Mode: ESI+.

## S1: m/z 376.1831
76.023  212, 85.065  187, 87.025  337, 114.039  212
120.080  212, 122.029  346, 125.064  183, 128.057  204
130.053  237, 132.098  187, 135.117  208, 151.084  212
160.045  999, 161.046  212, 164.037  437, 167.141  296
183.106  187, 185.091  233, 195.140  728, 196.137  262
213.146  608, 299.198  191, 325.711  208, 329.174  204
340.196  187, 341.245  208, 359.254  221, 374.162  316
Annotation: Fragments with one fitting formula: 135.117 C10H15+. Formula: undetermined. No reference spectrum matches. Retention time: 263 s.

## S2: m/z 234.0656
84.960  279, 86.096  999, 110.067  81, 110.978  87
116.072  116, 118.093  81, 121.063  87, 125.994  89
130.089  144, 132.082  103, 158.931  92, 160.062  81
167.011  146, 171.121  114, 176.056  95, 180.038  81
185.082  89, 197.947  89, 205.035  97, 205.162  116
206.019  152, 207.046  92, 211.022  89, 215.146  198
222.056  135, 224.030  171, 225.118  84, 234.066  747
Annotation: Fragments with one fitting formula: 116.072 C5H10NO2+, 86.096 C5H12N+. Formula candidates: C12H13NO2P+, score 0.09. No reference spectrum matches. Retention time: 29 s.

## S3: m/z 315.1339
85.030  299, 109.103  144 = C8H13+, 122.028  152, 144.099  186
147.080  124 = C10H11O+, 147.115  198 = C11H15+, 149.097  999 = C10H13O+, 150.100  183
153.133  189, 191.106  494 = C12H15O2+, 210.091  181 = C14H12NO+, 212.163  133
215.138  166, 225.102  254 = C14H13N2O+ (C3H6O3 lost), 226.109  133 = C11H16NO4+ (C6H3N lost), 227.116  372 = C14H15N2O+ (C3H4O3 lost)
255.115  468 = C15H15N2O2+ (C2H4O2 lost), 255.161  350, 256.129  150, 269.131  130 = C16H17N2O2+ (CH2O2 lost)
271.212  203, 272.114  158, 297.123  389 = C17H17N2O3+ (H2O lost), 298.145  333
299.135  389, 299.191  186, 313.174  147, 315.136  967 = precursor
Annotation: Ion C17H19N2O4+, likely [M+H]+ of C17H18N2O4; structure open. Estimated probability 0.87. Retention time: 270 s.
Chance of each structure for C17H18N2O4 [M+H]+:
- DMCM, CCc1c(C(=O)OC)ncc2[nH]c3cc(OC)c(OC)cc3c12 (0.07)
- C=CC1=C(C)C(=Cc2[nH]c(C=O)c(CCC(=O)O)c2C)NC1=O (0.04)
- none of these (0.89)

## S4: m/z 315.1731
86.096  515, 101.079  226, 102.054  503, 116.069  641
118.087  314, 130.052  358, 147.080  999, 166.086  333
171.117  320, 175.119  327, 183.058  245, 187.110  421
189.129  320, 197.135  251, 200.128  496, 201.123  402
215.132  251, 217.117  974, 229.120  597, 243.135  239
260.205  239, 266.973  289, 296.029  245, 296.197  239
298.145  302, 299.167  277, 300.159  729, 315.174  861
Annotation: Mass differences fit NH3 to 298.145. Fragments with one fitting formula: 118.087 C5H12NO2+, 102.054 C4H8NO2+, 86.096 C5H12N+. Formula: undetermined. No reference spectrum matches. Retention time: 74 s.

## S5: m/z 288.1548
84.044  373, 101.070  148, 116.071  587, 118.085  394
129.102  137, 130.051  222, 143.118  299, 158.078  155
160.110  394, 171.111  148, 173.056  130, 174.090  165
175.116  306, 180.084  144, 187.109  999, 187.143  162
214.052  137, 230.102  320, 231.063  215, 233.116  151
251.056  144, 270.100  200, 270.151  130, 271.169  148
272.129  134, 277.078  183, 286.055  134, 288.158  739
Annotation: Fragments with one fitting formula: 116.071 C5H10NO2+, 101.070 C4H9N2O+. Formula: undetermined. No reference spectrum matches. Retention time: 48 s.

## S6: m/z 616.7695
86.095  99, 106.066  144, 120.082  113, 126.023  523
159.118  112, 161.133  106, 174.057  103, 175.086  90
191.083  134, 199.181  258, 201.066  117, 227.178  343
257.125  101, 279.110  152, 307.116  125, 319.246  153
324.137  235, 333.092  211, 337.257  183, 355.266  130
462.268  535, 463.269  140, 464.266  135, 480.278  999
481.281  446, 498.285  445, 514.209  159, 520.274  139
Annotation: Fragments with one fitting formula: 106.066 C7H8N+, 86.095 C5H12N+. Formula: undetermined. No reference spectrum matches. Retention time: 220 s.

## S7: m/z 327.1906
74.899  92, 82.062  69, 85.027  79 = C4H5O2+, 86.095  108
109.101  150 = C8H13+, 116.036  69, 116.070  999 = C5H10NO2+, 117.071  73
130.049  92 = C5H8NO3+, 131.090  73, 137.101  71, 149.097  79 = C10H13O+
150.100  83, 171.088  73, 184.138  196, 195.171  75
196.146  127, 205.155  73 = C9H21N2O3+, 207.113  69 = C11H15N2O2+, 212.054  71 = C9H10NO5+
235.147  92, 235.179  96 = C14H23N2O+ (C2H4O4 lost), 241.122  69, 247.166  69 = C11H23N2O4+ (C5H4O lost)
284.176  79, 290.170  92, 291.192  77, 307.190  152
Annotation: Ion formula probably C16H27N2O5+. This scan alone may not settle the call. Estimated probability 0.73. Retention time: 270 s.

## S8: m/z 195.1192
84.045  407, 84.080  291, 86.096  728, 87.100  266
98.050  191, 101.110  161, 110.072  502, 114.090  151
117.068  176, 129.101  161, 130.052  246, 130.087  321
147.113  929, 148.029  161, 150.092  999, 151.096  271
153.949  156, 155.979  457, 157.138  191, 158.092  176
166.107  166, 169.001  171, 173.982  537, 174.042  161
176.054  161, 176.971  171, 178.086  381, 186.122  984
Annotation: Fragments with one fitting formula: 86.096 C5H12N+, 84.080 C5H10N+. Formula: undetermined. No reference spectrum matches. Retention time: 65 s.

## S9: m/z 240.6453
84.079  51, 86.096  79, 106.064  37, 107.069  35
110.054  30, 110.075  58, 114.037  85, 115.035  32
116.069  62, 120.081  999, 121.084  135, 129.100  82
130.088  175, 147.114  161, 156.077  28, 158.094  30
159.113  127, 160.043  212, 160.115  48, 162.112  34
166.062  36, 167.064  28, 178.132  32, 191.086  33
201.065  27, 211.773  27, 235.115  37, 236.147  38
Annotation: Formula: undetermined. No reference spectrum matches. Retention time: 128 s.

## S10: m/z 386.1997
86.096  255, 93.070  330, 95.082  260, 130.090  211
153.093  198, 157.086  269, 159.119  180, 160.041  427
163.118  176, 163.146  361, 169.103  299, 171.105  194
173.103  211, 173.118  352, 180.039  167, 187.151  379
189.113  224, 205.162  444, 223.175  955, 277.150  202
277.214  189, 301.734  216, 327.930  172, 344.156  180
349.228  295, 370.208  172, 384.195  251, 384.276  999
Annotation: Mass differences fit C3H6 to 344.156. Fragments with one fitting formula: 86.096 C5H12N+. Formula: undetermined. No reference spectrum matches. Retention time: 277 s.

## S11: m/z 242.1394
86.096  538 = C5H12N+, 87.028  82, 103.051  91, 106.065  193 = C7H8N+
110.072  177, 114.037  247, 129.097  80, 130.069  102
133.031  122, 136.956  79, 139.112  624 = C9H15O+, 140.115  84
146.060  86 = C9H8NO+ (C3H12O3 lost), 160.043  588, 161.092  97, 163.109  186
165.088  113, 167.108  999 = C10H15O2+ (C2H5NO2 lost), 168.112  241, 170.061  100
173.074  91, 192.066  77, 192.113  104, 209.100  84
219.150  172, 220.153  82, 233.170  93, 242.142  415
Annotation: Ion formula probably C12H20NO4+. Class: Carboxylic acids and derivatives. Estimated probability 0.57. Retention time: 178 s.

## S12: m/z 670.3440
86.095  137, 106.064  80 = C7H8N+, 120.080  170 = C8H10N+, 136.076  938 = C8H10NO+
160.040  66 = C9H6NO2+, 213.116  96, 233.168  68, 235.109  308 = C12H15N2O3+
249.160  526 = C14H21N2O2+, 250.162  65, 252.104  70 = C16H14NO2+, 277.151  145 = C10H21N4O5+
278.159  74, 279.172  124, 337.252  135, 392.181  299
393.185  111, 394.200  140, 462.269  117, 480.278  125
481.284  88, 498.283  127, 511.247  78, 536.238  170
537.239  72, 539.250  80, 667.051  65, 670.346  999 = precursor
Annotation: Ion formula probably C34H48N5O9+. Estimated probability 0.59. Retention time: 236 s.
Chance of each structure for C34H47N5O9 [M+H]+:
- CC(C)CC(NC(=O)C(N)CCC(=O)O)C(=O)NC(Cc1ccccc1)C(=O)NC(Cc1ccc(O)cc1)C(=O)NC(C(=O)O)C(C)C (0.14)
- none of these (0.86)

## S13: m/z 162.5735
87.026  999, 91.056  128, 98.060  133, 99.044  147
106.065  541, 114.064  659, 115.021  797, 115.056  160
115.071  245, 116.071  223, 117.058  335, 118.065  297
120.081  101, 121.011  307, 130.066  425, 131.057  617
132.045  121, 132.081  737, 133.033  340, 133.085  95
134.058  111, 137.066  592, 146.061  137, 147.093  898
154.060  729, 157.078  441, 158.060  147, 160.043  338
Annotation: Formula: undetermined. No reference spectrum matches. Retention time: 125 s.

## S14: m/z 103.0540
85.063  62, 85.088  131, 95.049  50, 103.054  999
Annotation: Ion formula probably C8H7+. Possibly formed in the source. Retention time: 92 s.

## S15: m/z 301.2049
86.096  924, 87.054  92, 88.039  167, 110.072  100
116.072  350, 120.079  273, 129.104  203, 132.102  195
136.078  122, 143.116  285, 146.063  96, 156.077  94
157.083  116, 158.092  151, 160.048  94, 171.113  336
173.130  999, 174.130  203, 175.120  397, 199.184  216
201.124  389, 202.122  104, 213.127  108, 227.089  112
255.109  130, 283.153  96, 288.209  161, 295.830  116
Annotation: Fragments with one fitting formula: 129.104 C6H13N2O+, 88.039 C3H6NO2+, 87.054 C3H7N2O+, 86.096 C5H12N+. Formula: undetermined. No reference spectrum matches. Retention time: 171 s.

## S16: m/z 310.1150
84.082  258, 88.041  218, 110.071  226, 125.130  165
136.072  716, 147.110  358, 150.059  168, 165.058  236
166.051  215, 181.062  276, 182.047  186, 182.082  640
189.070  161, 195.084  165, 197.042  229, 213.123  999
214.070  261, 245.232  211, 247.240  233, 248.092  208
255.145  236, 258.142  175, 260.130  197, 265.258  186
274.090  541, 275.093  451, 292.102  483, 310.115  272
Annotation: Fragments with one fitting formula: 84.082 C5H10N+. Formula: undetermined. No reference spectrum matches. Retention time: 85 s.

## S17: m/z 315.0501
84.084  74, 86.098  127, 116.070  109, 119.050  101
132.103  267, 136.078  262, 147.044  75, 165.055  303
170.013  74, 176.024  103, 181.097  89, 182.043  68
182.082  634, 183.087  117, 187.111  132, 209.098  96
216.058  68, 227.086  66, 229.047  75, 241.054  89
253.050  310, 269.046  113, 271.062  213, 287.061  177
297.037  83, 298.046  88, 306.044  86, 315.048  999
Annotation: Mass differences fit CO2 to 271.062, CH2O2 to 269.046. Fragments with one fitting formula: 116.070 C5H10NO2+, 86.098 C5H12N+. Formula: undetermined. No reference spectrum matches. Retention time: 41 s.

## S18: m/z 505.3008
86.097  36, 110.073  12, 116.070  12, 120.081  35
129.102  23, 136.076  134 = C8H10NO+, 137.077  14, 160.044  12
183.150  33, 190.063  11, 201.122  15, 215.140  23
229.155  999 = C11H21N2O3+, 230.159  91, 235.083  20, 249.160  67 = C14H21N2O2+
250.168  14, 252.106  17, 261.163  13, 263.145  14
272.086  13, 277.160  23, 367.139  11, 502.241  16
502.293  12, 503.267  25, 503.766  17, 505.299  100 = precursor
Annotation: Tentatively CCC(C)C(NC(=O)C1CCCN1C(=O)C(NC(=O)C(N)Cc1ccc(O)cc1)C(C)CC)C(=O)O or a related isomer (C26H40N4O6, [M+H]+). Estimated probability 0.53. Retention time: 177 s.
Chance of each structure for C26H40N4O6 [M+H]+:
- CCC(C)C(NC(=O)C1CCCN1C(=O)C(NC(=O)C(N)Cc1ccc(O)cc1)C(C)CC)C(=O)O (0.38)
- CCC(C)C(NC(=O)C1CCCN1C(=O)C(CC(C)C)NC(=O)C(N)Cc1ccc(O)cc1)C(=O)O (in silico) (0.03)
- CCC(C)C(NC(=O)C(N)Cc1ccc(O)cc1)C(=O)N1CCCC1C(=O)NC(CC(C)C)C(=O)O (in silico) (0.03)
- none of these (0.56)

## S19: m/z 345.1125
84.042  34, 84.079  34 = C5H10N+, 86.096  284 = C5H12N+, 110.071  53
116.070  104 = C5H10NO2+, 120.082  71 = C8H10N+, 124.075  43 = C7H10NO+, 130.051  66 = C5H8NO3+
160.044  100 = C6H10NO2S+, 162.021  79 = C5H8NO3S+, 185.166  217, 199.180  140
213.160  310 = C11H21N2O2+, 214.165  42, 224.074  71 = C11H14NO2S+, 227.175  214
229.029  62 = C8H9N2O4S+, 229.159  33, 231.172  61, 233.152  32
242.086  56 = C11H16NO3S+, 243.081  231 = C10H15N2O3S+, 245.188  40, 252.074  43
285.091  313 = C12H17N2O4S+ (C2H4O2 lost), 327.101  78 = C14H19N2O5S+ (H2O lost), 343.245  33, 345.112  999 = precursor
Annotation: Ion formula probably C14H21N2O6S+. Estimated probability 0.56. Retention time: 175 s.

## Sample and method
Sample origin: Mus musculus
Acquired on: maXis
Preparation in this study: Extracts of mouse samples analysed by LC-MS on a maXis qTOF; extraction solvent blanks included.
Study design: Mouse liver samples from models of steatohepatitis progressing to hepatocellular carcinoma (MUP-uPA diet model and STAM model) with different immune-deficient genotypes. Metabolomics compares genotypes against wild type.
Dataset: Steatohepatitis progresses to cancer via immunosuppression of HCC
